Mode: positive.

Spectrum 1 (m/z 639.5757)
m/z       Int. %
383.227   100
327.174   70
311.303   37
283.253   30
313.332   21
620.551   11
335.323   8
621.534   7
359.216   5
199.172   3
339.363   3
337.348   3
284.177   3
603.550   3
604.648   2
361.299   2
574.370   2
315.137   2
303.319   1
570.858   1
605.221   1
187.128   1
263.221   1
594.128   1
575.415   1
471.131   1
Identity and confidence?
Best ion formula, uncertain: C39H76NO5+. What was isolated is the M+1 isotope of that ion. RT = 911 s

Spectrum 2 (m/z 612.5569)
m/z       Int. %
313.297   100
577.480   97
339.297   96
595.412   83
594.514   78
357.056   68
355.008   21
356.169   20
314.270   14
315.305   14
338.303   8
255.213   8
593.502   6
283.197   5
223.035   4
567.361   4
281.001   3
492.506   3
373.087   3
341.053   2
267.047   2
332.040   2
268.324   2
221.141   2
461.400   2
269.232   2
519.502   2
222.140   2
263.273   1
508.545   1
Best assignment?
Best ion formula, uncertain: C37H74NO5+. This scan alone may not settle the call. Much of the strong signal is not assigned to this ion. RT = 945 s

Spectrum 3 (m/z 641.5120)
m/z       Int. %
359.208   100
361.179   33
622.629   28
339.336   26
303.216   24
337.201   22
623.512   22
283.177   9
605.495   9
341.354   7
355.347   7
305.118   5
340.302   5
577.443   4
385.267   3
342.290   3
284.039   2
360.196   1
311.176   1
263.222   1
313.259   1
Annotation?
Best ion formula, uncertain: C39H70NaO5+. This ion alone may not settle the call. Much of the strong signal is not assigned to this ion. RT = 948 s

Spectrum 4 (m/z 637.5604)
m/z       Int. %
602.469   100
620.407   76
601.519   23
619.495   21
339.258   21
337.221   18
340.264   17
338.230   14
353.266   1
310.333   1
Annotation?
Best ion formula, uncertain: C39H74NO5+. What was isolated is the M+1 isotope of that ion. RT = 949 s

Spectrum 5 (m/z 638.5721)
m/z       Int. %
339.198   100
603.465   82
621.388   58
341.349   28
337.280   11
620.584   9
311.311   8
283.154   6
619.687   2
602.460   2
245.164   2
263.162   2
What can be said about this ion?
Best ion formula, uncertain: C39H76NO5+. This scan alone may not settle the call. Much of the strong signal is not assigned to this ion. RT = 961 s

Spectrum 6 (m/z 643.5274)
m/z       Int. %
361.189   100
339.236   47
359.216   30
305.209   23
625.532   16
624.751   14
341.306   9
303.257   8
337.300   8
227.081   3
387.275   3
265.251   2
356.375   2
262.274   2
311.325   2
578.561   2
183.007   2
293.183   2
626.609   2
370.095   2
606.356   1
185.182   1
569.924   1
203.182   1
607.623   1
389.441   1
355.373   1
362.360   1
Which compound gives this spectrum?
Best ion formula, uncertain: C41H71O5+. This ion alone may not settle the call. Much of the strong signal is not assigned to this ion. RT = 976 s

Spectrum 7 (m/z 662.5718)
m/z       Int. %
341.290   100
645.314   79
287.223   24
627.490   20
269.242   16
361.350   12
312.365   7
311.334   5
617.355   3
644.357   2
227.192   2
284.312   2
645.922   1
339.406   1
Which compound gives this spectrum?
Best ion formula, uncertain: C41H76NO5+. Much of the strong signal is not assigned to this ion. RT = 1001 s

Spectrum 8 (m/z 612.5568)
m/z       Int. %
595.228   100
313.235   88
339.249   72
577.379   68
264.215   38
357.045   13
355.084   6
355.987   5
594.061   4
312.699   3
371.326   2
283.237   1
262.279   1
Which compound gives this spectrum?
Best ion formula, uncertain: C37H74NO5+. This scan alone may not settle the call. Much of the strong signal is not assigned to this ion. RT = 1007 s

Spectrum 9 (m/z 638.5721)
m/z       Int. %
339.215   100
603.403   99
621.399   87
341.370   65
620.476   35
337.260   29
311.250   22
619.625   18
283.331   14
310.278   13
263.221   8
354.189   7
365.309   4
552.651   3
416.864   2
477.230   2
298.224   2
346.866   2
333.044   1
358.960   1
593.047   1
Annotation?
Best ion formula, uncertain: C39H76NO5+. This scan alone may not settle the call. Much of the strong signal is not assigned to this ion. RT = 1025 s

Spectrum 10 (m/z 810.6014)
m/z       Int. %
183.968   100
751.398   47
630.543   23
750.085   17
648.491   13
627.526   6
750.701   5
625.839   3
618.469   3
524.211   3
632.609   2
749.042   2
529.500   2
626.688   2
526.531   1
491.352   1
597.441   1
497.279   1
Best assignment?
Best ion formula, uncertain: C46H85NO8P+. This scan alone may not settle the call. Much of the strong signal is not assigned to this ion. RT = 1035 s

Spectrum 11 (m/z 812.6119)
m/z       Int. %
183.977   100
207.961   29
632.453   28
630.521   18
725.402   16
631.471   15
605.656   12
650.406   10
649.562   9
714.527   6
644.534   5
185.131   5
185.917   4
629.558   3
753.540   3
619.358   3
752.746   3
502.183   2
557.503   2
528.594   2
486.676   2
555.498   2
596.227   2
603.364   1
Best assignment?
Tentatively the lipid PC 38:3 (C46H86NO8P, [M+H]+). This scan alone may not settle the call. RT = 1036 s.
Annotated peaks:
714.527 C43H73NO5P+ loss of C3H14O3
644.534 C37H75NO5P+
631.471 C35H68O7P+
605.656 C42H85O+
185.131 C14H17+

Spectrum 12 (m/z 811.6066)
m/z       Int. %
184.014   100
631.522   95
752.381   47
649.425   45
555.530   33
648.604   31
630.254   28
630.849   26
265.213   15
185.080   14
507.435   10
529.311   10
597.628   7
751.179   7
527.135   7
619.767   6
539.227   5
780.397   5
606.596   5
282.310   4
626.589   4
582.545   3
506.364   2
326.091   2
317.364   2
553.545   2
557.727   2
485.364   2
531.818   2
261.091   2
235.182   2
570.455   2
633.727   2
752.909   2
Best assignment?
Tentatively the lipid PC 38:4 (C46H84NO8P, [M+H]+). What was isolated is the M+1 isotope of that ion. RT = 1052 s

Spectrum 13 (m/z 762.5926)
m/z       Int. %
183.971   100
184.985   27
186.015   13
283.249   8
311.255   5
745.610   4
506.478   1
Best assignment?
Best ion formula, uncertain: C42H83NO8P+. What was isolated is the M+2 isotope of that ion. RT = 1061 s

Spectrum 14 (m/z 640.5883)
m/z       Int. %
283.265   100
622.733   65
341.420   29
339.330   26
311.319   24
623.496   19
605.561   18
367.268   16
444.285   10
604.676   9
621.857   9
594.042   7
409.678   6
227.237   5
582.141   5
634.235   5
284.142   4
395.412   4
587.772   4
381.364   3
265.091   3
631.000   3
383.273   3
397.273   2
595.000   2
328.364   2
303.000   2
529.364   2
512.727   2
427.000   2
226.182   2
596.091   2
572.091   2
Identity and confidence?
Best ion formula, uncertain: C39H78NO5+. This scan alone may not settle the call. Much of the strong signal is not assigned to this ion. RT = 1077 s

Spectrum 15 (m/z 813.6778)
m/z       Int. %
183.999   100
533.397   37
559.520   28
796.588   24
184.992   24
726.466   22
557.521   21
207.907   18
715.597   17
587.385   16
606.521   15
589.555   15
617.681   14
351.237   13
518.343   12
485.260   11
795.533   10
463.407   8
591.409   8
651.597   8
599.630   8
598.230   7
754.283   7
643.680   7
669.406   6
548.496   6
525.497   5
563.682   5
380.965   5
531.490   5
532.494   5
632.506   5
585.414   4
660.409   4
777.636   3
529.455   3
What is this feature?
Best ion formula, uncertain: C51H90NO6+. What was isolated is the M+1 isotope of that ion. RT = 1097 s

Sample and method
Organism: Mus musculus
Acquired on: LTQ-FT Thermo Scientific
Preparation in this study: Lipid droplets isolated from mouse liver, lipids extracted, diluted 1:50 for TG and 1:3 for phospholipids; reverse-phase C18 UHPLC (Hypersil GOLD) with positive ESI on LTQ-FT Ultra.
Method: TG positive mode LC-MS, LTQ ion trap
Genotype: wild type
Material: hepatocyte lipid droplets
Treatment: fasted, normal chow diet
Project: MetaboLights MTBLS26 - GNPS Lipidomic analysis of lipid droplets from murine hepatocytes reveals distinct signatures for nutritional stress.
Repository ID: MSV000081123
